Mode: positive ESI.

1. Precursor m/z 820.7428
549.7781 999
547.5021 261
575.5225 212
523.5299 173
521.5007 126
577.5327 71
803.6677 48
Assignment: Composition C51H98NO6+; not identified further. This scan alone may not settle the call. Much of the strong signal is not assigned to this ion. Retention 1646 s.

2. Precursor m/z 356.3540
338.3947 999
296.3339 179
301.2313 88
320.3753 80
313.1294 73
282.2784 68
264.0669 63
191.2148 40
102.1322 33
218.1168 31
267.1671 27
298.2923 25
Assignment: Likely formula C22H45NO2 ([M+H]+, ion C22H46NO2+). Much of the strong signal is not assigned to this ion. Retention 1640 s.

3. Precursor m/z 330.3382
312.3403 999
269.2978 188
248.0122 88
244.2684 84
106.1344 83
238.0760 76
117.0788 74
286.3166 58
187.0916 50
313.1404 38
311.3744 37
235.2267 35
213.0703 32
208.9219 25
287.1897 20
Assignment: Ion formula probably C20H44NO2+. Much of the strong signal is not assigned to this ion. Retention 1656 s.

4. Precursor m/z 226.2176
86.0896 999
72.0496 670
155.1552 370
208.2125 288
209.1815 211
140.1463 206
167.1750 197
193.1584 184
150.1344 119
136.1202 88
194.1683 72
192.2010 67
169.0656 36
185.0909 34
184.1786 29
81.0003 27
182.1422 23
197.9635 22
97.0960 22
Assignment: Ion formula probably C14H28NO+. This scan alone may not settle the call. Much of the strong signal is not assigned to this ion. Retention 1638 s.

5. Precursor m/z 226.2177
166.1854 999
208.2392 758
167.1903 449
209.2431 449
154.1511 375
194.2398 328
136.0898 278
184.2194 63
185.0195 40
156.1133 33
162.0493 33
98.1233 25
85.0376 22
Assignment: Ion formula probably C14H28NO+. This scan alone may not settle the call. Much of the strong signal is not assigned to this ion. Retention 1649 s.

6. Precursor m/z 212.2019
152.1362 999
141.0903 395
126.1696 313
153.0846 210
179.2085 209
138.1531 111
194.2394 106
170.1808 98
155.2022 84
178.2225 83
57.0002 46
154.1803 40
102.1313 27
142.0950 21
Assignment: Ion formula probably C13H26NO+. Much of the strong signal is not assigned to this ion. Retention 1644 s.

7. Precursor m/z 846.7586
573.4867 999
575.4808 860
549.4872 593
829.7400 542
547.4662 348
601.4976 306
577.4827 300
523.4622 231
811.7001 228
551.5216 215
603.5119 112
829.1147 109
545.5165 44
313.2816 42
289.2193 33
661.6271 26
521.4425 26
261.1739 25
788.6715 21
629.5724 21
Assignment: Composition C53H100NO6+; not identified further. Retention 1652 s.

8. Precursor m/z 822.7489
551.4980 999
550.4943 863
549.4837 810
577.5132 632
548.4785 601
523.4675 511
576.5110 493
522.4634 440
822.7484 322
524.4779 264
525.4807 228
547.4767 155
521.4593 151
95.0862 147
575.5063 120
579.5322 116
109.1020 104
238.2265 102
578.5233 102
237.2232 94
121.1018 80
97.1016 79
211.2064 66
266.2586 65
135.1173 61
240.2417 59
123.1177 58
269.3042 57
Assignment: Ion formula probably C51H98NO6+. The selected precursor is its M+2 isotope peak. Retention 1644 s.

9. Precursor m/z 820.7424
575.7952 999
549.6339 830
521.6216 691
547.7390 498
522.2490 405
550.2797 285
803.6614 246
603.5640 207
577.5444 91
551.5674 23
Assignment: Ion formula probably C51H98NO6+. Much of the strong signal is not assigned to this ion. Retention 1638 s.

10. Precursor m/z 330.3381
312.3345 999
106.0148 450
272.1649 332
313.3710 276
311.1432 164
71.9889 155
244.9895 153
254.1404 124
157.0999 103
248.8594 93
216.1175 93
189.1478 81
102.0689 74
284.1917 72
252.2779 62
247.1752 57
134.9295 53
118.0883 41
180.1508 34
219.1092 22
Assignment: Ion formula probably C20H44NO2+. Much of the strong signal is not assigned to this ion. Retention 1637 s.

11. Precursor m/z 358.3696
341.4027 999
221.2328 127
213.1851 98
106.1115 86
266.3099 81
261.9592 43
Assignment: Ion formula probably C22H48NO2+. Much of the strong signal is not assigned to this ion. Retention 1642 s.

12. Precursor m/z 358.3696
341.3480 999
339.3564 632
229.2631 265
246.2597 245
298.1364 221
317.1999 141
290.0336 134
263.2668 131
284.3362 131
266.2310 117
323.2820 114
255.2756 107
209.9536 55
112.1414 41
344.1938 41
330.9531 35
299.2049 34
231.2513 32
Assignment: Ion formula probably C22H48NO2+. Retention 1651 s.

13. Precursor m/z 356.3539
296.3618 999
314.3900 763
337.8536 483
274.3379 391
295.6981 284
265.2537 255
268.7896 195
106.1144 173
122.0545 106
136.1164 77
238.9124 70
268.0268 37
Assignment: Composition C22H46NO2+; not identified further. Much of the strong signal is not assigned to this ion. Retention 1649 s.

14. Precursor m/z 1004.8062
146.9826 999 C2H5NaO4P+
821.7399 758
799.7578 433
1004.8179 346 C58H112NNaO8P+ (precursor)
945.7328 242 C55H103NaO8P+ loss of C3H9N
467.2552 36
461.4752 35
Assignment: Likely formula C58H112NO8P ([M+Na]+, ion C58H112NNaO8P+). Likely class: Glycerophospholipids. Retention 1635 s.

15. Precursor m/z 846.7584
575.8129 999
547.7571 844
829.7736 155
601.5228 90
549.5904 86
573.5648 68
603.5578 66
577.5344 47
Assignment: Ion formula probably C53H100NO6+. Much of the strong signal is not assigned to this ion. Retention 1641 s.

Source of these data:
Species: Homo sapiens
Mass spectrometer: LTQ Orbitrap Velos
Study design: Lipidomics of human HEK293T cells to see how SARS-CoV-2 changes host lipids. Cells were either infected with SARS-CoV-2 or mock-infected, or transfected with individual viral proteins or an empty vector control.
Sample: treatment: viral protein S plasmid; time: 48 h; material: cells; strain: HEK293T
Title: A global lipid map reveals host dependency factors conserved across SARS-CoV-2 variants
